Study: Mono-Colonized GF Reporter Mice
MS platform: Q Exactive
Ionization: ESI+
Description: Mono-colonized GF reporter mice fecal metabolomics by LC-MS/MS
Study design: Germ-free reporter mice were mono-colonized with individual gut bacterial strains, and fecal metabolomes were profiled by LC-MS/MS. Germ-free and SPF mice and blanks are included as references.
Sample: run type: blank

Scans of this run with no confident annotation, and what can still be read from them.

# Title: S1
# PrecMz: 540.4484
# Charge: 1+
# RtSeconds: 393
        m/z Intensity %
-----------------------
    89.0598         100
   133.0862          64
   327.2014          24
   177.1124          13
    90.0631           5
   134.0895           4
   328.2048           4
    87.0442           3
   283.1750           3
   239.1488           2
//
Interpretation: [M+NH4]+ of C28H58O8; a weak lead is CCCCCCCCCCCCCCOCCOCCOCCOCCOCCOCCOCCO or something close to it. Class: Organooxygen compounds. Estimated probability 0.60.
Fragment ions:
  327.2014: C14H31O8+
Possible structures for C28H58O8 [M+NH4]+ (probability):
  CCCCCCCCCCCCCCOCCOCCOCCOCCOCCOCCOCCO, p=60%
  none of these, p=40%

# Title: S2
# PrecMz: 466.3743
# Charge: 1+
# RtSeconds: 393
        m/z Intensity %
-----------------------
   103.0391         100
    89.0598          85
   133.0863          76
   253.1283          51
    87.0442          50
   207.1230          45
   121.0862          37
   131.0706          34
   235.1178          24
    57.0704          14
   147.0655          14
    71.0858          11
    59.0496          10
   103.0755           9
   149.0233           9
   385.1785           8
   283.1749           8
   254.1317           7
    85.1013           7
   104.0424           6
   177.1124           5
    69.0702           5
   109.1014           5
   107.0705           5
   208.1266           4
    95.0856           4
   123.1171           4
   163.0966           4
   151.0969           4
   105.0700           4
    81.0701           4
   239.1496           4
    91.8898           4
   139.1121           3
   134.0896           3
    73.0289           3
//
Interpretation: Ion C24H52NO7+, likely [M+NH4]+ of C24H48O7; structure open. Estimated probability 0.82.
Fragment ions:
  283.1749: C12H27O7+ (loss of C12H25N)
  253.1283: C10H21O7+
  235.1178: C10H19O6+
  207.1230: C9H19O5+
  163.0966: C7H15O4+
  151.0969: C6H15O4+
  147.0655: C6H11O4+
  131.0706: C6H11O3+
  123.1171: C9H15+
  109.1014: C8H13+
  107.0705: C4H11O3+
  103.0755: C5H11O2+
  103.0391: C4H7O3+
  95.0856: C7H11+
  87.0442: C4H7O2+
  85.1013: C6H13+
  71.0858: C5H11+
  69.0702: C5H9+
  59.0496: C3H7O+
  57.0704: C4H9+

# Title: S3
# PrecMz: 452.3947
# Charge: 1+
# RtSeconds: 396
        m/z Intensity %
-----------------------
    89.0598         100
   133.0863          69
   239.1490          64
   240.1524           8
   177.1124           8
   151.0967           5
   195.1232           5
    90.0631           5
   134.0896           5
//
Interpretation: Likely CCCCCCCCCCCCCCOCCOCCOCCOCCOCCO or a close isomer (C24H50O6, [M+NH4]+). Class: Organooxygen compounds. Estimated probability 0.75.
Fragment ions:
  239.1490: C10H23O6+
  195.1232: C8H19O5+
  151.0967: C6H15O4+
Possible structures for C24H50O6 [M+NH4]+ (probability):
  CCCCCCCCCCCCCCOCCOCCOCCOCCOCCO, p=75%
  none of these, p=25%

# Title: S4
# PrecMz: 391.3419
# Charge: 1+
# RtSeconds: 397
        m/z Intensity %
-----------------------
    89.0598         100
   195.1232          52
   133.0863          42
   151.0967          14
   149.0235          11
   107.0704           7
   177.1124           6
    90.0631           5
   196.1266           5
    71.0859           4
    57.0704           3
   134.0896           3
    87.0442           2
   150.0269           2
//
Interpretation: Likely 2-[2-[2-(2-tetradecoxyethoxy)ethoxy]ethoxy]ethanol, CCCCCCCCCCCCCCOCCOCCOCCOCCO or a close isomer (C22H46O5, [M+H]+). Class: Organooxygen compounds. Estimated probability 0.72.
Fragment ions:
  195.1232: C8H19O5+ (loss of C14H28)
  151.0967: C6H15O4+
  107.0704: C4H11O3+
Possible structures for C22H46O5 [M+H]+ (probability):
  2-[2-[2-(2-tetradecoxyethoxy)ethoxy]ethoxy]ethanol, CCCCCCCCCCCCCCOCCOCCOCCOCCO, p=72%
  none of these, p=28%

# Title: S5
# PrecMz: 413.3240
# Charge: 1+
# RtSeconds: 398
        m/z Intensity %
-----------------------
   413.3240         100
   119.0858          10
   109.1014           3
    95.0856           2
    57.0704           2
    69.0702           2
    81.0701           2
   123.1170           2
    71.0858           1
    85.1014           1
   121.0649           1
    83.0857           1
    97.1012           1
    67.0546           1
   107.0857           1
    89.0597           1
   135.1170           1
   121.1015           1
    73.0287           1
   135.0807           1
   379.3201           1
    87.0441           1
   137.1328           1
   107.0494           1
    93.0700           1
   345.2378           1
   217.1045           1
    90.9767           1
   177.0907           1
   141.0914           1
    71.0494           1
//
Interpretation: [M+Na]+ of C22H46O5; a weak lead is 2-[2-[2-(2-tetradecoxyethoxy)ethoxy]ethoxy]ethanol, CCCCCCCCCCCCCCOCCOCCOCCOCCO or something close to it. Class: Organooxygen compounds. Another ion of the same compound would help confirm this. Estimated probability 0.67.
Fragment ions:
  413.3240: C22H46NaO5+ (precursor)
  217.1045: C8H18NaO5+ (loss of C14H28)
  141.0914: C8H13O2+
  137.1328: C10H17+
  135.1170: C10H15+
  135.0807: C9H11O+
  123.1170: C9H15+
  121.0649: C8H9O+
  119.0858: C9H11+
  109.1014: C8H13+
  107.0857: C8H11+
  107.0494: C7H7O+
  97.1012: C7H13+
  95.0856: C7H11+
  93.0700: C7H9+
  87.0441: C4H7O2+
  85.1014: C6H13+
  83.0857: C6H11+
  81.0701: C6H9+
  73.0287: C3H5O2+
  71.0858: C5H11+
  71.0494: C4H7O+
  69.0702: C5H9+
  67.0546: C5H7+
  57.0704: C4H9+

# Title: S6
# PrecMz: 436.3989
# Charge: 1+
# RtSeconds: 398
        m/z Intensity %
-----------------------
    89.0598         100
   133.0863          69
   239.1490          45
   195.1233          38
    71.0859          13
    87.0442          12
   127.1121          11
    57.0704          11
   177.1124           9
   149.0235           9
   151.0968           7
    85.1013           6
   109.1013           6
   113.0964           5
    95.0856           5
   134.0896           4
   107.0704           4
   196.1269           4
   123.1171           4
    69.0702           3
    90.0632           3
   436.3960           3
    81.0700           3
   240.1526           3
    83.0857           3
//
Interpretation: [M+NH4]+ of C24H50O5; a weak lead is 2-[2-[2-(2-hexadecoxyethoxy)ethoxy]ethoxy]ethanol, CCCCCCCCCCCCCCCCOCCOCCOCCOCCO or something close to it. Estimated probability 0.68.
Fragment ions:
  436.3960: C24H54NO5+ (precursor)
  195.1233: C8H19O5+
  151.0968: C6H15O4+
  127.1121: C8H15O+
  113.0964: C7H13O+
  109.1013: C8H13+
  95.0856: C7H11+
  87.0442: C4H7O2+
  85.1013: C6H13+
  71.0859: C5H11+
  57.0704: C4H9+
Possible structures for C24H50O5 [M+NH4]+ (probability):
  2-[2-[2-(2-hexadecoxyethoxy)ethoxy]ethoxy]ethanol, CCCCCCCCCCCCCCCCOCCOCCOCCOCCO, p=68%
  none of these, p=32%

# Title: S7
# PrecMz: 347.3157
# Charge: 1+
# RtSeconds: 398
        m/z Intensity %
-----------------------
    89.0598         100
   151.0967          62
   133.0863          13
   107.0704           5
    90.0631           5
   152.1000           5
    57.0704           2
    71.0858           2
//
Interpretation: Likely 2-[2-(2-tetradecoxyethoxy)ethoxy]ethanol, CCCCCCCCCCCCCCOCCOCCOCCO or a close isomer (C20H42O4, [M+H]+). Class: Organooxygen compounds. Estimated probability 0.74.
Fragment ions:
  151.0967: C6H15O4+ (loss of C14H28)
  107.0704: C4H11O3+
Possible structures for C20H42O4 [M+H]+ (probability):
  2-[2-(2-tetradecoxyethoxy)ethoxy]ethanol, CCCCCCCCCCCCCCOCCOCCOCCO, p=74%
  none of these, p=26%

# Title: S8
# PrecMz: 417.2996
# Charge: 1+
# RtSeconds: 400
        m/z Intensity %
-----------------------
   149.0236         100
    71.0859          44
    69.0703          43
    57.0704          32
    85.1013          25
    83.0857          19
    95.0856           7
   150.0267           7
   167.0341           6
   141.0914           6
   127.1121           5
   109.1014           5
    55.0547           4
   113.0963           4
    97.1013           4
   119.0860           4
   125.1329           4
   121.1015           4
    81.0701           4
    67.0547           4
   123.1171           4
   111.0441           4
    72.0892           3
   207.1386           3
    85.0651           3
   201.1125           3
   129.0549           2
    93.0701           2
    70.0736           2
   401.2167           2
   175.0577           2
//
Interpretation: Best ion formula, uncertain: C26H41O4+. Estimated probability 0.57.
Fragment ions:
  167.0341: C8H7O4+
  149.0236: C8H5O3+
  141.0914: C8H13O2+
  127.1121: C8H15O+
  125.1329: C9H17+
  119.0860: C9H11+
  113.0963: C7H13O+
  109.1014: C8H13+
  97.1013: C7H13+
  95.0856: C7H11+
  85.1013: C6H13+
  83.0857: C6H11+
  81.0701: C6H9+
  71.0859: C5H11+
  69.0703: C5H9+
  67.0547: C5H7+
  57.0704: C4H9+
  55.0547: C4H7+

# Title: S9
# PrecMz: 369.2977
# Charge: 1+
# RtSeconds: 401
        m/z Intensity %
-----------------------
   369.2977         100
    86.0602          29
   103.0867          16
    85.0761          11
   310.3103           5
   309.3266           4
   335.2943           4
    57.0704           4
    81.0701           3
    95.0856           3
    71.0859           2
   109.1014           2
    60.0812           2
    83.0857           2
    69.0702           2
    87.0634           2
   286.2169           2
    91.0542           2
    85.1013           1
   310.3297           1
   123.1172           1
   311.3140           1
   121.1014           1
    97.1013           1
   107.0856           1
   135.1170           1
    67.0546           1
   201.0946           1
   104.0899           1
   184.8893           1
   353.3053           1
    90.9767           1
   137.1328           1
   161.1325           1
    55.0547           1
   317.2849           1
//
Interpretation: Composition C20H42NaO4+; not identified further. Another ion of the same compound would help confirm this.

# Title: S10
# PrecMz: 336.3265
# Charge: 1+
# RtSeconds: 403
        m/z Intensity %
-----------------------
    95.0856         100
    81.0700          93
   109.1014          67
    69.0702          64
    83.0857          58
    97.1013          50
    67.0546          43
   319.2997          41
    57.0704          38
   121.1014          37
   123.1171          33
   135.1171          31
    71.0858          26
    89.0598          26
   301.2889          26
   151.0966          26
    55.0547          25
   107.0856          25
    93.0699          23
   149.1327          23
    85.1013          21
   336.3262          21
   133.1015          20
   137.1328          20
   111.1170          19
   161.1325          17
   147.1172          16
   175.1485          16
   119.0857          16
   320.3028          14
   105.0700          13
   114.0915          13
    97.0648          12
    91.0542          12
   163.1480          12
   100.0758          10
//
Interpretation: Tentatively the lipid FA 22:2 amide (C22H41NO, [M+H]+). Estimated probability 0.61.
Fragment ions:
  336.3262: C22H42NO+ (precursor)
  319.2997: C22H39O+ (loss of NH3)
  301.2889: C22H37+ (loss of H2O + NH3)
  175.1485: C13H19+ (loss of C9H23NO)
  163.1480: C12H19+ (loss of C10H23NO)
  161.1325: C12H17+ (loss of C10H25NO)
  149.1327: C11H17+ (loss of C11H25NO)
  147.1172: C11H15+ (loss of C11H27NO)
  137.1328: C10H17+ (loss of C12H25NO)
  135.1171: C10H15+
  133.1015: C10H13+
  123.1171: C9H15+
  119.0857: C9H11+
  114.0915: C6H12NO+
  111.1170: C8H15+
  109.1014: C8H13+
  107.0856: C8H11+
  105.0700: C8H9+
  100.0758: C5H10NO+
  97.1013: C7H13+
  97.0648: C6H9O+
  95.0856: C7H11+
  93.0699: C7H9+
  91.0542: C7H7+
  85.1013: C6H13+
  83.0857: C6H11+
  81.0700: C6H9+
  71.0858: C5H11+
  69.0702: C5H9+
  67.0546: C5H7+
  57.0704: C4H9+
  55.0547: C4H7+

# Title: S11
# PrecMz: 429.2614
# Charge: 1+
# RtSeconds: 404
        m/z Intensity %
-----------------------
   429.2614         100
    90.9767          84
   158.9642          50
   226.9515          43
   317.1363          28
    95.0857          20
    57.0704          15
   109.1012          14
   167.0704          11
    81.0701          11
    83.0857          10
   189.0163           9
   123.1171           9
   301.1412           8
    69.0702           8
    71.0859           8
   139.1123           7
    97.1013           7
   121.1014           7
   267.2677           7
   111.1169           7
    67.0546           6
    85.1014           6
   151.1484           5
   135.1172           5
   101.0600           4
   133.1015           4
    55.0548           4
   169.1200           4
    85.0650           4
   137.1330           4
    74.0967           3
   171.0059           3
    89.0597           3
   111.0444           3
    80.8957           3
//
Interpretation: Ion C24H38NaO5+, likely [M+Na]+ of C24H38O5; structure open.

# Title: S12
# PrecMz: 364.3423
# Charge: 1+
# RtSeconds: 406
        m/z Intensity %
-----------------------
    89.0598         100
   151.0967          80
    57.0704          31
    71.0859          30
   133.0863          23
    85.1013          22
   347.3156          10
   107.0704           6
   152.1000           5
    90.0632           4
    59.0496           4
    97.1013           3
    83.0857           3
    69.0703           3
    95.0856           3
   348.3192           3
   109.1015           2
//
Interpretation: [M+NH4]+ of C20H42O4; a weak lead is 2-[2-(2-tetradecoxyethoxy)ethoxy]ethanol, CCCCCCCCCCCCCCOCCOCCOCCO or something close to it. Class: Organooxygen compounds. Estimated probability 0.63.
Fragment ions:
  347.3156: C20H43O4+ (loss of NH3)
  151.0967: C6H15O4+
  107.0704: C4H11O3+
  85.1013: C6H13+
  71.0859: C5H11+
  59.0496: C3H7O+
  57.0704: C4H9+
Possible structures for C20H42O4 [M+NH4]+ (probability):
  2-[2-(2-tetradecoxyethoxy)ethoxy]ethanol, CCCCCCCCCCCCCCOCCOCCOCCO, p=63%
  none of these, p=37%

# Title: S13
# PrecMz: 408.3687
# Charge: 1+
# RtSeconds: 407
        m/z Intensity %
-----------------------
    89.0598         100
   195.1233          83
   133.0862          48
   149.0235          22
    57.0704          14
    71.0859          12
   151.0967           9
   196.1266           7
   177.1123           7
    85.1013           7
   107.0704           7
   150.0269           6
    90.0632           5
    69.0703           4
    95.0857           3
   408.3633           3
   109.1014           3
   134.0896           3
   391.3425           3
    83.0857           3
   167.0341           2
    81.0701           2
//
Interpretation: [M+NH4]+ of C22H46O5; a weak lead is 2-[2-[2-(2-tetradecoxyethoxy)ethoxy]ethoxy]ethanol, CCCCCCCCCCCCCCOCCOCCOCCOCCO or something close to it. Estimated probability 0.61.
Fragment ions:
  195.1233: C8H19O5+
  151.0967: C6H15O4+
  107.0704: C4H11O3+
  85.1013: C6H13+
  71.0859: C5H11+
  69.0703: C5H9+
  57.0704: C4H9+
Possible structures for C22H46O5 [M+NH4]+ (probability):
  2-[2-[2-(2-tetradecoxyethoxy)ethoxy]ethoxy]ethanol, CCCCCCCCCCCCCCOCCOCCOCCOCCO, p=61%
  none of these, p=39%

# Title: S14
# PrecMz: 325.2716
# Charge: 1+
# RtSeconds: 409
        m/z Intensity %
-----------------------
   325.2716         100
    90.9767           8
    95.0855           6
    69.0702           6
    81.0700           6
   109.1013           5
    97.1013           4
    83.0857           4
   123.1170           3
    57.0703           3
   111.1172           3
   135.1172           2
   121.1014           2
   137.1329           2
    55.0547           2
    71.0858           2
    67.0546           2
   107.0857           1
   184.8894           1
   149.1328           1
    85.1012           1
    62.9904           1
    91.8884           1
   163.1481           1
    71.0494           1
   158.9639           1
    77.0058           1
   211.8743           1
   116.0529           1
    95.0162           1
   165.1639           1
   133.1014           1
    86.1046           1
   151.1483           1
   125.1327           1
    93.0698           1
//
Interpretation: Ion C18H38NaO3+, likely [M+Na]+ of C18H38O3; structure open. Another ion of the same compound would help confirm this. Estimated probability 0.79.
Fragment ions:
  325.2716: C18H38NaO3+ (precursor)
  165.1639: C12H21+ (loss of C6H17NaO3)
  163.1481: C12H19+ (loss of C6H19NaO3)
  151.1483: C11H19+ (loss of C7H19NaO3)
  149.1328: C11H17+ (loss of C7H21NaO3)
  137.1329: C10H17+ (loss of C8H21NaO3)
  135.1172: C10H15+ (loss of C8H23NaO3)
  125.1327: C9H17+
  123.1170: C9H15+
  111.1172: C8H15+
  109.1013: C8H13+
  107.0857: C8H11+
  97.1013: C7H13+
  95.0855: C7H11+
  93.0698: C7H9+
  85.1012: C6H13+
  83.0857: C6H11+
  81.0700: C6H9+
  71.0858: C5H11+
  71.0494: C4H7O+
  69.0702: C5H9+
  67.0546: C5H7+
  57.0703: C4H9+
  55.0547: C4H7+

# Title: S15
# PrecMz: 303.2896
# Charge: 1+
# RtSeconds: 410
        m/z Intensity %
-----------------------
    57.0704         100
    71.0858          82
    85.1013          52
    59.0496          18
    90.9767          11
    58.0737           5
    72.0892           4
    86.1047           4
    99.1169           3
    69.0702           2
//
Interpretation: [M+H]+ of C18H38O3; a weak lead is 1-(1-dodecoxypropan-2-yloxy)propan-2-ol, CCCCCCCCCCCCOCC(C)OCC(C)O or something close to it. Class: Organooxygen compounds. Estimated probability 0.53.
Fragment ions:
  85.1013: C6H13+
  71.0858: C5H11+
  59.0496: C3H7O+
  57.0704: C4H9+
Possible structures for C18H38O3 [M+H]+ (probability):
  1-(1-dodecoxypropan-2-yloxy)propan-2-ol, CCCCCCCCCCCCOCC(C)OCC(C)O, p=53%
  2-(2-dodecoxypropoxy)propan-1-ol, CCCCCCCCCCCCOC(C)COC(C)CO, p=8%
  2-(2-tetradecoxyethoxy)ethanol, CCCCCCCCCCCCCCOCCOCCO, p=3%
  none of these, p=36%

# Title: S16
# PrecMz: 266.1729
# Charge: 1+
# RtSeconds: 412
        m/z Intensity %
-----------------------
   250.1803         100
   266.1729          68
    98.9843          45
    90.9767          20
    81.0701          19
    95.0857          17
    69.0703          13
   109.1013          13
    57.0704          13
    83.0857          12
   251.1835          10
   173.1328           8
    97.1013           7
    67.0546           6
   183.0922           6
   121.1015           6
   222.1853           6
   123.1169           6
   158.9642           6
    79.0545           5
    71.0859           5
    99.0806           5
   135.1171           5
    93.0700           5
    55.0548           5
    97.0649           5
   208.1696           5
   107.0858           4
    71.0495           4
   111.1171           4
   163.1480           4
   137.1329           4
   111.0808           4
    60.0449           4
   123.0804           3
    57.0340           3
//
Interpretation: Best ion formula, uncertain: C13H25NNaO3+. Another ion of the same compound would help confirm this. Estimated probability 0.85.
Fragment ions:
  266.1729: C13H25NNaO3+ (precursor)
  208.1696: C13H22NO+ (loss of H3NaO2)
  173.1328: C13H17+ (loss of H8NNaO3)
  135.1171: C10H15+ (loss of C3H10NNaO3)
  123.1169: C9H15+ (loss of C4H10NNaO3)
  109.1013: C8H13+ (loss of C5H12NNaO3)
  107.0858: C8H11+ (loss of C5H14NNaO3)
  99.0806: C6H11O+ (loss of C7H14NNaO2)
  97.1013: C7H13+ (loss of C6H12NNaO3)
  97.0649: C6H9O+ (loss of C7H16NNaO2)
  95.0857: C7H11+ (loss of C6H14NNaO3)
  93.0700: C7H9+ (loss of C6H16NNaO3)
  83.0857: C6H11+ (loss of C7H14NNaO3)
  81.0701: C6H9+ (loss of C7H16NNaO3)
  79.0545: C6H7+ (loss of C7H18NNaO3)
  71.0859: C5H11+ (loss of C8H14NNaO3)
  71.0495: C4H7O+ (loss of C9H18NNaO2)
  69.0703: C5H9+ (loss of C8H16NNaO3)
  67.0546: C5H7+ (loss of C8H18NNaO3)
  57.0704: C4H9+
  55.0548: C4H7+
